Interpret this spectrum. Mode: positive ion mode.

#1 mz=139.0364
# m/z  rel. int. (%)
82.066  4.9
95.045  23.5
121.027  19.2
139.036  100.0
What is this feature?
C5H8NaO3+; most likely C5H8O3 as [M+Na]+. No structure assigned. (p = 0.78). It comes off at 3.8 min.
Structure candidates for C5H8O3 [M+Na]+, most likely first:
- Levulinic acid, CC(=O)CCC(=O)O 41%
- something else 59%
Assigned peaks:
- m/z 139.036 precursor
- m/z 121.027 C5H6NaO2+
- m/z 95.045 C4H8NaO+

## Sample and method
Organism or sample type: Homo sapiens
Acquired on: maXis
Sample: material: skin; clinical group: healthy
Dataset: DrugMetabolism
MassIVE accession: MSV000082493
